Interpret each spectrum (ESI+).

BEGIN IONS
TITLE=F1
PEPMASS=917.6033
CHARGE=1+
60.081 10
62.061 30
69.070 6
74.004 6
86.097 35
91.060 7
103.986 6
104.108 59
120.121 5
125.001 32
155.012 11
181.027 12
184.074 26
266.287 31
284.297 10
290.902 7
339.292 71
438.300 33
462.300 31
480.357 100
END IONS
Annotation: By mass alone: 104.108 C5H14NO+, 86.097 C5H12N+, 69.070 C5H9+, 62.061 C2H8NO+, 60.081 C3H10N+. Possible markers: 104.108 (choline). Observed at 7.8 min.

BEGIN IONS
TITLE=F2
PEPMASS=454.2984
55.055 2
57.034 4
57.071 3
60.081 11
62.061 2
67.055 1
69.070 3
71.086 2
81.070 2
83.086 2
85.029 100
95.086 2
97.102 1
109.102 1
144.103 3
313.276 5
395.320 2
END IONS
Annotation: Probably LPE 16:0, C21H44NO7P, as [M+H]+. This scan alone may not settle the call. (p = 0.76). Observed at 7.6 min.

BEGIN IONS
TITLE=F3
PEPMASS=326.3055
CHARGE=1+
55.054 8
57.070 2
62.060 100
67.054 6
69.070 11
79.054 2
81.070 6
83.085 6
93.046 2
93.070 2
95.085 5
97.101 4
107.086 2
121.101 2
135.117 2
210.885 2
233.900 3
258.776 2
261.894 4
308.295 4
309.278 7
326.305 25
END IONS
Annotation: By mass alone: 69.070 C5H9+, 67.054 C5H7+, 62.060 C2H8NO+, 55.054 C4H7+. Observed at 8.5 min.

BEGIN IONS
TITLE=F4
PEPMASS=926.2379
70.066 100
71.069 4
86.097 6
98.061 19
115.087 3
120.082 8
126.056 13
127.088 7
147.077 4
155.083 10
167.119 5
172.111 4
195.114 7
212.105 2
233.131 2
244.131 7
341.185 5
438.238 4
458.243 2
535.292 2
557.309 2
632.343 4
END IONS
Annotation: By mass alone: 155.083 C7H11N2O2+, 126.056 C6H8NO2+, 120.082 C8H10N+, 98.061 C5H8NO+, 70.066 C4H8N+. Possible markers: 70.066 (proline immonium). Observed at 4.8 min.

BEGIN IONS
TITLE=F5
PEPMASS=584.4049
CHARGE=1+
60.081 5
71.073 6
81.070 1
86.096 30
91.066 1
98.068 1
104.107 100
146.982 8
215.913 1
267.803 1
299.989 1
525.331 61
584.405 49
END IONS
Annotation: Precursor loses C3H9N to 525.331. By mass alone: 60.081 C3H10N+. Observed at 8.6 min.

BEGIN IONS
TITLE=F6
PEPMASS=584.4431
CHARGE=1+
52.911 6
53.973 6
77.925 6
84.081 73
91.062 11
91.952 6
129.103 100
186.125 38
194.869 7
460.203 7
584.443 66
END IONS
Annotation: C30H58N5O6+; most likely C30H57N5O6 as [M+H]+. No structure assigned. (p = 0.90). Observed at 6.5 min.

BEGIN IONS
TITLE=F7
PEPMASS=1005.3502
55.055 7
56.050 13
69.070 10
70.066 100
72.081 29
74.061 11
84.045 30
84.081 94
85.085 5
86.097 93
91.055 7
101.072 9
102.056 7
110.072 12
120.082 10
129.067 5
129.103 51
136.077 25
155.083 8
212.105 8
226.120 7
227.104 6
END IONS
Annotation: By mass alone: 129.103 C6H13N2O+, 86.097 C5H12N+, 84.081 C5H10N+, 84.045 C4H6NO+, 70.066 C4H8N+. Possible markers: 86.097 (leucine or isoleucine immonium), 84.081 (lysine or pipecolate immonium), 84.045 (glutamate or glutamine fragment). Observed at 4.5 min.

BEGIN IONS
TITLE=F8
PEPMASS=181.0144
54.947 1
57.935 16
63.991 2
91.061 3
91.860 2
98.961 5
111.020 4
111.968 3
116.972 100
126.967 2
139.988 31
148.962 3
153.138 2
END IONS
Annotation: Likely inorganic or metal-containing ion. (p = 0.80). Observed at 8.4 min.

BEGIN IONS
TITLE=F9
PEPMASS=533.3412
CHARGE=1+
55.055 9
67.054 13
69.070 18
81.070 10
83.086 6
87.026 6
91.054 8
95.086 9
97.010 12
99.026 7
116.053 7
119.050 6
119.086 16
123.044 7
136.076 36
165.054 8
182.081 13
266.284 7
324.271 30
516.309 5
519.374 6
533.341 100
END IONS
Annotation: By mass alone: 95.086 C7H11+, 81.070 C6H9+, 69.070 C5H9+, 67.054 C5H7+, 55.055 C4H7+. Observed at 8.7 min.

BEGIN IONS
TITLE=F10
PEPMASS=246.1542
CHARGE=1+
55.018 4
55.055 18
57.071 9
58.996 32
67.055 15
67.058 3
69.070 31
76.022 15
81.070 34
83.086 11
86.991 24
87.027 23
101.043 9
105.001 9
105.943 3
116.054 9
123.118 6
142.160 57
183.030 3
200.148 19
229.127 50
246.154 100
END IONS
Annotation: Precursor loses NH3 to 229.127, CH2O2 to 200.148. Fragment formulas: 229.127 C12H21O2S+, 142.160 C9H20N+, 86.991 C3H3OS+, 81.070 C6H9+, 69.070 C5H9+, 58.996 C2H3S+. Likely 2-octyl-1,3-thiazolidine-4-carboxylic acid, CCCCCCCCC1NC(C(=O)O)CS1 (C12H23NO2S, [M+H]+). Likely class: Carboxylic acids and derivatives. (p = 0.70). Observed at 5.8 min.
Structure candidates for C12H23NO2S [M+H]+, most likely first: 2-octyl-1,3-thiazolidine-4-carboxylic acid, CCCCCCCCC1NC(C(=O)O)CS1, p=70% | not listed, p=30%

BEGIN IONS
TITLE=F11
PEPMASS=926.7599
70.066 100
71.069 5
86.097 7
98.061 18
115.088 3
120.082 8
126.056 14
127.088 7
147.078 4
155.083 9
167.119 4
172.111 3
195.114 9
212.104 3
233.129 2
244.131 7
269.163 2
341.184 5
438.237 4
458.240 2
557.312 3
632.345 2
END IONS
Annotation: By mass alone: 155.083 C7H11N2O2+, 126.056 C6H8NO2+, 120.082 C8H10N+, 98.061 C5H8NO+, 70.066 C4H8N+. Possible markers: 70.066 (proline immonium). Observed at 4.8 min.

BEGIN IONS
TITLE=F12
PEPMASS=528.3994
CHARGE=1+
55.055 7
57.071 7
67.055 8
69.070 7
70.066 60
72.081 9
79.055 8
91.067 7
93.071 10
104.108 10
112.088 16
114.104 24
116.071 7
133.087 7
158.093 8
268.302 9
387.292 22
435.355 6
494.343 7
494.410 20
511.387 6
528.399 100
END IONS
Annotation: Precursor loses H2S to 494.410. By mass alone: 114.104 C5H12N3+, 112.088 C5H10N3+, 104.108 C5H14NO+, 93.071 C7H9+, 70.066 C4H8N+. Possible markers: 104.108 (choline), 70.066 (proline immonium). Observed at 7.5 min.

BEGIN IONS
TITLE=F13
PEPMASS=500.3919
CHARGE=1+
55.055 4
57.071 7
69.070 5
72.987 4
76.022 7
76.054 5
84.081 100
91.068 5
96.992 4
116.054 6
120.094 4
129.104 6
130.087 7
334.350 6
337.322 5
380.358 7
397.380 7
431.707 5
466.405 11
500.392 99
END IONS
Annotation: Precursor loses H2S to 466.405. By mass alone: 130.087 C6H12NO2+, 129.104 C6H13N2O+, 84.081 C5H10N+, 57.071 C4H9+. Possible markers: 84.081 (lysine or pipecolate immonium). Observed at 7.5 min.

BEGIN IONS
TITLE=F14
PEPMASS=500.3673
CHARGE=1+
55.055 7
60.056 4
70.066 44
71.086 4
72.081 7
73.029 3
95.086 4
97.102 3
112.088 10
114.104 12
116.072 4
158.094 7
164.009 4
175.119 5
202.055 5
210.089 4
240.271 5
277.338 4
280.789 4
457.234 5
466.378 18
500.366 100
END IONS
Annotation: Precursor loses H2S to 466.378. By mass alone: 158.094 C6H12N3O2+, 114.104 C5H12N3+, 112.088 C5H10N3+, 72.081 C4H10N+, 70.066 C4H8N+. Possible markers: 70.066 (proline immonium). Observed at 7.2 min.

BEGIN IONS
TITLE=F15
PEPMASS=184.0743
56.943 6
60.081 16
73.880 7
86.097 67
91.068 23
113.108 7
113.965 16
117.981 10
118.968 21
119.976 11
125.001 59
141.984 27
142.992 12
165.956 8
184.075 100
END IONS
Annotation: Precursor loses C3H9N to 125.001, H3PO4 to 86.097. Peaks explained: 125.001 C2H6O4P+, 86.097 C5H12N+, 60.081 C3H10N+. Best ion formula, uncertain: C5H15NO4P+. Likely class: Organonitrogen compounds. Possibly formed in the source. (p = 0.86). Observed at 7.8 min.

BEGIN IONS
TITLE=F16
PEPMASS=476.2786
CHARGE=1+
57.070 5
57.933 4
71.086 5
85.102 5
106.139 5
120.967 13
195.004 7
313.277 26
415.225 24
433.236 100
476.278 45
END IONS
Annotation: Peaks explained: 433.236 C19H39NaO7P+, 415.225 C19H37NaO6P+, 313.277 C19H37O3+. Tentatively the lipid LPE 16:0 (C21H44NO7P, [M+Na]+). (p = 0.59). Observed at 7.6 min.

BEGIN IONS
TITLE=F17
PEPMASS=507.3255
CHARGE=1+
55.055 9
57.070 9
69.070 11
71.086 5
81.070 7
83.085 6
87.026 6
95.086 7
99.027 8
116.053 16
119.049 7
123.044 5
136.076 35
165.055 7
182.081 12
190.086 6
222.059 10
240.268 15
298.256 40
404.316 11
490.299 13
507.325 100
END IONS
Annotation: Precursor loses NH3 to 490.299. Fragments: 490.299 C31H40NO4+, 298.256 C21H32N+, 136.076 C8H10NO+. Best ion formula, uncertain: C31H43N2O4+. (p = 0.56). Observed at 8.6 min.

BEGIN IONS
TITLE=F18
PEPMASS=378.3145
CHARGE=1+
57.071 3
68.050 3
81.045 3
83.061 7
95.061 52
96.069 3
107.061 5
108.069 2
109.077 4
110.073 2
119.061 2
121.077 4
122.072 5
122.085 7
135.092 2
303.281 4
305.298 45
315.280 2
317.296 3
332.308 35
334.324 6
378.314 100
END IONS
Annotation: Precursor loses CO2 to 334.324, CH2O2 to 332.308. Ranked ion formulas (unconfirmed): C22H40N3O2+ 0.86. If right, neutral C22H39N3O2, [M+H]+. If C22H40N3O2+: assigned ions: 332.308 C21H38N3+, 305.298 C20H37N2+, 95.061 C5H7N2+. Observed at 6.4 min.

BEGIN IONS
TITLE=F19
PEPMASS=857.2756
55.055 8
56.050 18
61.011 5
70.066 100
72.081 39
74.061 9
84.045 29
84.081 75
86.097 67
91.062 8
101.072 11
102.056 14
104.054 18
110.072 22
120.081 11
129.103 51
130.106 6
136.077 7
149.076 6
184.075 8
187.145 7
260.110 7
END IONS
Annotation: By mass alone: 129.103 C6H13N2O+, 86.097 C5H12N+, 84.081 C5H10N+, 72.081 C4H10N+, 70.066 C4H8N+. Possible markers: 84.081 (lysine or pipecolate immonium), 70.066 (proline immonium). Observed at 4.5 min.

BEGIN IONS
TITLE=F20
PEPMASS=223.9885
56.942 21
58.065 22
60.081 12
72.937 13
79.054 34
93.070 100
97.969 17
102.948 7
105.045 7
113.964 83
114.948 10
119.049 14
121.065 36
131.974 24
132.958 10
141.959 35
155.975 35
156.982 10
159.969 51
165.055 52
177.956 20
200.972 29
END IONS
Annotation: Likely inorganic or metal-containing ion. (p = 0.80). Observed at 8.6 min.

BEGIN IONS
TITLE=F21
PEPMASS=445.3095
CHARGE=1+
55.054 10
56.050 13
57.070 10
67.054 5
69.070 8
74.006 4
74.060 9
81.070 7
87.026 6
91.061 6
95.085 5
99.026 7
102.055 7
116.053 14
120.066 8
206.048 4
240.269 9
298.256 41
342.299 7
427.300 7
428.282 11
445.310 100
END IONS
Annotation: Precursor loses NH3 to 428.282, H2O to 427.300. Best ion formula, uncertain: C26H41N2O4+. (p = 0.90). Observed at 8.7 min.

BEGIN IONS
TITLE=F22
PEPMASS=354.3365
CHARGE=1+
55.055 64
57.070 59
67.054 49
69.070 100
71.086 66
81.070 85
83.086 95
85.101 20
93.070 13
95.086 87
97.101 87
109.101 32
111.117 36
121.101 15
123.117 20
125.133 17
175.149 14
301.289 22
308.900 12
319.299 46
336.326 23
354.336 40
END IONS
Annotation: Precursor loses H2O to 336.326, H2O + NH3 to 319.299. By mass alone: 71.086 C5H11+, 69.070 C5H9+, 67.054 C5H7+, 57.070 C4H9+, 55.055 C4H7+. Observed at 8.6 min.

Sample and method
Species: Homo sapiens
Mass spectrometer: Q Exactive
Run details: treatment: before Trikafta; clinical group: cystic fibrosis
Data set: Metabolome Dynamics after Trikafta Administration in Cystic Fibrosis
